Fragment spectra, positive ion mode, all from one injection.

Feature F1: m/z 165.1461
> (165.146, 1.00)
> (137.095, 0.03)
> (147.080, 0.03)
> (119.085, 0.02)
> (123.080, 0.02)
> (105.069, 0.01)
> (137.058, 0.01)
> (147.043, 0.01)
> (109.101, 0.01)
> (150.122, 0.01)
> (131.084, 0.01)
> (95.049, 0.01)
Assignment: Unassigned. Retention time: 0.7 min.

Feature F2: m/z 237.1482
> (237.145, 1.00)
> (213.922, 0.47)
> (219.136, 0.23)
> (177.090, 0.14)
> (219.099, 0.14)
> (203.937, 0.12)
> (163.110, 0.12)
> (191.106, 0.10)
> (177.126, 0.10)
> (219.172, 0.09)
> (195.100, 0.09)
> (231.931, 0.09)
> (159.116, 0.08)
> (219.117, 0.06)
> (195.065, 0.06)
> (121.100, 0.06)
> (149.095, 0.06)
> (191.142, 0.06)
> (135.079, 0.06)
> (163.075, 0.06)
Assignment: Ion formula C14H21O3+; adduct and structure open. Estimated probability 0.99. Retention time: 1.7 min.
Peak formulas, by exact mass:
237.145 C14H21O3+ precursor
219.136 C14H19O2+ loss of H2O
195.100 C11H15O3+ loss of C3H6
191.142 C13H19O+ loss of CH2O2
191.106 C12H15O2+ loss of C2H6O
177.126 C12H17O+ loss of C2H4O2
177.090 C11H13O2+ loss of C3H8O
163.110 C11H15O+ loss of C3H6O2
163.075 C10H11O2+ loss of C4H10O
159.116 C12H15+ loss of C2H6O3
149.095 C10H13O+ loss of C4H8O2
121.100 C9H13+

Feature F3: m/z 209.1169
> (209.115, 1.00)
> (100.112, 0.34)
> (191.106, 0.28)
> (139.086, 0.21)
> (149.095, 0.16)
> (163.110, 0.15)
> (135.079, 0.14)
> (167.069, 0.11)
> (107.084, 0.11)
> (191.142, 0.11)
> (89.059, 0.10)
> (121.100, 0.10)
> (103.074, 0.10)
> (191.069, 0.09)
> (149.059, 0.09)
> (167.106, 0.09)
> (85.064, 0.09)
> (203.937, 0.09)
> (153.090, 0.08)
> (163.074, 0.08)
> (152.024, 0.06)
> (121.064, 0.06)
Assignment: Tentative composition C12H17O3+. Estimated probability 0.81. Retention time: 2.6 min.
Peak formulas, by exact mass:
209.115 C12H17O3+ precursor
191.106 C12H15O2+ loss of H2O
167.106 C10H15O2+ loss of C2H2O
167.069 C9H11O3+ loss of C3H6
163.110 C11H15O+ loss of CH2O2
163.074 C10H11O2+ loss of C2H6O
153.090 C9H13O2+ loss of C3H4O
149.095 C10H13O+ loss of C2H4O2
149.059 C9H9O2+ loss of C3H8O
135.079 C9H11O+ loss of C3H6O2
121.100 C9H13+ loss of C3H4O3
121.064 C8H9O+ loss of C4H8O2
107.084 C8H11+
103.074 C5H11O2+
85.064 C5H9O+

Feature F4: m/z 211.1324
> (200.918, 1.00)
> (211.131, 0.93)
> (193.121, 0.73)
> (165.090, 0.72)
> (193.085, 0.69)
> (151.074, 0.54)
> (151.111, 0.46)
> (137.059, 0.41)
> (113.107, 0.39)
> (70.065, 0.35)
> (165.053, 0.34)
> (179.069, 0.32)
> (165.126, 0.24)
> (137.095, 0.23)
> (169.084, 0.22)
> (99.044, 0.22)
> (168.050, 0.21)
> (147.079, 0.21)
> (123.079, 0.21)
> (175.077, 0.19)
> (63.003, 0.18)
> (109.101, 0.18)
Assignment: Neutral losses: H2O to 193.121, CH2O2 to 165.126, C2H6O to 165.090, C2H4O2 to 151.111. Small ions: 109.101 C8H13+, 99.044 C5H7O2+. Retention time: 1.8 min.

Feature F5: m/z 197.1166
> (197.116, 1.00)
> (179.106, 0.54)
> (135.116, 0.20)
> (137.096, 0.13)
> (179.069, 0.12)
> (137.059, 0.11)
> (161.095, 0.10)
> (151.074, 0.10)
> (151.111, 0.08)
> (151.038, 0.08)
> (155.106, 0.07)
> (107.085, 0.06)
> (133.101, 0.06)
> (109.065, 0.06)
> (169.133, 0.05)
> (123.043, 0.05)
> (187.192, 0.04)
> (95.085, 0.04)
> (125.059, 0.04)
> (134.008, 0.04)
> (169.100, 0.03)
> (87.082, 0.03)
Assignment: [M+H]+ of C11H16O3; a weak lead is Loliolide, CC1(C)CC(O)CC2(C)OC(=O)C=C12 or something close to it. Estimated probability 0.53. Retention time: 3.0 min.
Peak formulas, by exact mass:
197.116 C11H17O3+ precursor
179.106 C11H15O2+ loss of H2O
161.095 C11H13O+ loss of 2 H2O
155.106 C9H15O2+ loss of C2H2O
151.111 C10H15O+ loss of CH2O2
151.074 C9H11O2+ loss of C2H6O
137.096 C9H13O+ loss of C2H4O2
137.059 C8H9O2+ loss of C3H8O
135.116 C10H15+ loss of CH2O3
133.101 C10H13+ loss of CH2O2 + H2O
125.059 C7H9O2+ loss of C4H8O
123.043 C7H7O2+ loss of C4H10O
109.065 C7H9O+ loss of C4H8O2
107.085 C8H11+ loss of C3H6O3
95.085 C7H11+
Structure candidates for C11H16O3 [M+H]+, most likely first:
Loliolide, CC1(C)CC(O)CC2(C)OC(=O)C=C12 (0.24)
something else (0.76)

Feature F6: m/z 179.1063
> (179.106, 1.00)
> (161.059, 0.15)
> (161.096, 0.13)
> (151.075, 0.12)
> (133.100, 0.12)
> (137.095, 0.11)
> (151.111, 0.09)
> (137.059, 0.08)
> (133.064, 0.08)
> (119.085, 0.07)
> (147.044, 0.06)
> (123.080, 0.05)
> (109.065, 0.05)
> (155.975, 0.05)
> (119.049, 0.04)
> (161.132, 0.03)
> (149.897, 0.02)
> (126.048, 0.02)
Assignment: Ion formula C11H15O2+; adduct and structure open. Estimated probability 1.00. Retention time: 2.0 min.
Peak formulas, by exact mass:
179.106 C11H15O2+ precursor
161.096 C11H13O+ loss of H2O
151.111 C10H15O+ loss of CO
151.075 C9H11O2+ loss of C2H4
137.095 C9H13O+ loss of C2H2O
137.059 C8H9O2+ loss of C3H6
133.100 C10H13+ loss of CH2O2
133.064 C9H9O+ loss of C2H6O
123.080 C8H11O+ loss of C3H4O
119.085 C9H11+ loss of C2H4O2
119.049 C8H7O+ loss of C3H8O
109.065 C7H9O+ loss of C4H6O

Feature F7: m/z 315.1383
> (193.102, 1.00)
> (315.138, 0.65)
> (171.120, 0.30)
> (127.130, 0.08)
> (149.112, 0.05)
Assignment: Formula candidates: C17H24NaO2S+, score 0.10. Retention time: 3.3 min.

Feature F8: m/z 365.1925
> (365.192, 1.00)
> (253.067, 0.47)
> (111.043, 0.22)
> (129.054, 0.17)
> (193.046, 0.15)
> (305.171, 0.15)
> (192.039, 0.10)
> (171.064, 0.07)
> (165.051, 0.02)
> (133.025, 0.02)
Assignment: Ion C18H30NaO6+, likely [M+Na]+ of C18H30O6; structure open. Estimated probability 0.77. Retention time: 9.8 min.
Peak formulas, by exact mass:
365.192 C18H30NaO6+ precursor
305.171 C16H26NaO4+ loss of C2H4O2
253.067 C10H14NaO6+
193.046 C8H10NaO4+
192.039 C8H9NaO4+•
171.064 C8H11O4+
165.051 C7H10NaO3+
129.054 C6H9O3+
111.043 C6H7O2+

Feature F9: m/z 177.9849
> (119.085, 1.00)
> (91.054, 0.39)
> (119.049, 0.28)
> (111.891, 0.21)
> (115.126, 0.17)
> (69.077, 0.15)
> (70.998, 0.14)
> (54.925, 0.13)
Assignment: Not annotated. Retention time: 2.9 min.

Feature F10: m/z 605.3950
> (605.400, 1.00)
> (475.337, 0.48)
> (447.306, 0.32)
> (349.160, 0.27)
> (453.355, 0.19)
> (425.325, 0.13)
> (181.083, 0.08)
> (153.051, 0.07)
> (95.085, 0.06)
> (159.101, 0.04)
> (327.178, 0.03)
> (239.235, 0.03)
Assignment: Tentative composition C33H58NaO8+. Retention time: 11.2 min.
Peak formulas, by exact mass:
605.400 C33H58NaO8+ precursor
349.160 C17H26NaO6+
239.235 C16H31O+
181.083 C8H14NaO3+
159.101 C8H15O3+
153.051 C6H10NaO3+
95.085 C7H11+

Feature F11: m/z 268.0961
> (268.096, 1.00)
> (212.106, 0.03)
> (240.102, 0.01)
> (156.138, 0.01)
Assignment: Ion formula C16H14NO3+; adduct and structure open. Estimated probability 0.92. Retention time: 8.4 min.
Peak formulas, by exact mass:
268.096 C16H14NO3+ precursor
240.102 C15H14NO2+ loss of CO
212.106 C14H14NO+ loss of C2O2
Structure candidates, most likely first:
Coumarin 343, O=C(O)c1cc2cc3c4c(c2oc1=O)CCCN4CCC3 as [M+H-H2O]+ (0.30)
1-(4-methoxyphenyl)-4-phenylazetidine-2,3-dione, COc1ccc(N2C(=O)C(=O)C2c2ccccc2)cc1 as [M+H]+ (0.06)
2-(furan-3-yl)-5,7-dimethylquinoline-4-carboxylic acid, Cc1cc(C)c2c(C(=O)O)cc(-c3ccoc3)nc2c1 as [M+H]+ (0.04)
something else (0.60)

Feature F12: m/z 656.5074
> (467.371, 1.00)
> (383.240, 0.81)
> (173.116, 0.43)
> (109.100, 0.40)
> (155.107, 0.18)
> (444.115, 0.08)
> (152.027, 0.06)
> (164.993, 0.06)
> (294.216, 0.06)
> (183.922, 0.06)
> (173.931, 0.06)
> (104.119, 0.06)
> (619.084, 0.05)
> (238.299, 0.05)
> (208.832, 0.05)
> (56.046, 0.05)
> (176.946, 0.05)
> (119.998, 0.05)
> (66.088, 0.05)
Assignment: Tentative composition C37H70NO8+. Retention time: 11.7 min.
Peak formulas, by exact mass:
467.371 C28H51O5+
383.240 C21H35O6+
173.116 C9H17O3+
109.100 C8H13+

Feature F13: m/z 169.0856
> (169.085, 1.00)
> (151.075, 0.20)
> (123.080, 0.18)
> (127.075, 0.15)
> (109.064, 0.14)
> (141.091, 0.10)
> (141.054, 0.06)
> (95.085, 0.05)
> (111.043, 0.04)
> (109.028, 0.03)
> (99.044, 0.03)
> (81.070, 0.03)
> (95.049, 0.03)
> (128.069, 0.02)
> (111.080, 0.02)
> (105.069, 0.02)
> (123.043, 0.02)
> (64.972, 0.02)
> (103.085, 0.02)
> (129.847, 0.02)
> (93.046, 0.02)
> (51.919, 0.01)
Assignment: Ion C9H13O3+, likely [M+H]+ of C9H12O3; structure open. Estimated probability 0.82. Retention time: 1.9 min.
Peak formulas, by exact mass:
169.085 C9H13O3+ precursor
151.075 C9H11O2+ loss of H2O
141.091 C8H13O2+ loss of CO
141.054 C7H9O3+ loss of C2H4
127.075 C7H11O2+ loss of C2H2O
123.080 C8H11O+ loss of CH2O2
123.043 C7H7O2+ loss of C2H6O
111.080 C7H11O+ loss of C2H2O2
111.043 C6H7O2+ loss of C3H6O
109.064 C7H9O+ loss of C2H4O2
109.028 C6H5O2+ loss of C3H8O
105.069 C8H9+ loss of CH2O2 + H2O
99.044 C5H7O2+ loss of C4H6O
95.085 C7H11+ loss of C2H2O3
95.049 C6H7O+ loss of C3H6O2
81.070 C6H9+ loss of C3H4O3
Structure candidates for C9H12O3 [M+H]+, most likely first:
3-methyl-2-(3-oxobutyl)-2H-furan-5-one, CC(=O)CCC1OC(=O)C=C1C (0.13)
3,5-dimethyl-5-(2-oxopropyl)furan-2-one, CC(=O)CC1(C)C=C(C)C(=O)O1 (0.04)
8-oxaspiro[4.5]decane-7,9-dione, O=C1CC2(CCCC2)CC(=O)O1 (0.03)
something else (0.80)

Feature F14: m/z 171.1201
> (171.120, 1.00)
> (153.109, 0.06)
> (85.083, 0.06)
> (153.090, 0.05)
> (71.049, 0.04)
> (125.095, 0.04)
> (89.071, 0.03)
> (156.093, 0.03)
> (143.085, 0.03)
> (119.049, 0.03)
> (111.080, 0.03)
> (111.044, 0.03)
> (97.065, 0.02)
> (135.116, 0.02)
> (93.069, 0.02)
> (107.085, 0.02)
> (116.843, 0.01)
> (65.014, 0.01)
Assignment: Tentative composition C9H16NO2+. The selected precursor is its M+1 isotope peak. Retention time: 3.5 min.

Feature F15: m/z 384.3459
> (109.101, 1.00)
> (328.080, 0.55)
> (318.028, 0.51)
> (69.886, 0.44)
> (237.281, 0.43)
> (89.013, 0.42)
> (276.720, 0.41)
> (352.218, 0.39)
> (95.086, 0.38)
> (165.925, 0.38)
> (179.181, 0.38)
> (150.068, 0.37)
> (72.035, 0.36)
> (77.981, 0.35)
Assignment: Tentative composition C23H46NO3+. Retention time: 10.9 min.

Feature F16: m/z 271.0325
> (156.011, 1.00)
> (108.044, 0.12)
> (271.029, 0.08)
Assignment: Tentatively sulfamethizole, Cc1nnc(NS(=O)(=O)c2ccc(N)cc2)s1 (C9H10N4O2S2, [M+H]+). Likely class: Benzene and substituted derivatives. Estimated probability 0.67. Retention time: 3.6 min.
Peak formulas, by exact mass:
271.029 C9H11N4O2S2+ precursor
156.011 C6H6NO2S+
108.044 C6H6NO+
Structure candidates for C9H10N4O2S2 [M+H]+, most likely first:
sulfamethizole, Cc1nnc(NS(=O)(=O)c2ccc(N)cc2)s1 (0.67)
something else (0.33)

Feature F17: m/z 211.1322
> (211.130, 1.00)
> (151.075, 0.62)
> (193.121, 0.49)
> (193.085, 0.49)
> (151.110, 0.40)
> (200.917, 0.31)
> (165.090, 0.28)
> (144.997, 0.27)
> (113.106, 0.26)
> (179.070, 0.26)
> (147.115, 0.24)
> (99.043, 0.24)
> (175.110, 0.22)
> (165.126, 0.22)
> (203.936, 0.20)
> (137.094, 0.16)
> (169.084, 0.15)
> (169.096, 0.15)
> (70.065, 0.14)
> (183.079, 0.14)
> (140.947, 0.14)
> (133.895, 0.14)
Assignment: Neutral losses: H2O to 193.121, C2H6O to 165.090, C2H4O2 to 151.110, CH2O2 + H2O to 147.115. Retention time: 0.7 min.

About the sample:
Mass spectrometer: LTQ Orbitrap Elite
Study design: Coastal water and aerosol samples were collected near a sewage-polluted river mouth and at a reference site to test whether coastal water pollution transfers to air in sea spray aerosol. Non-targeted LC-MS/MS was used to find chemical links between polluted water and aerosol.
This injection: run type: blank
Title: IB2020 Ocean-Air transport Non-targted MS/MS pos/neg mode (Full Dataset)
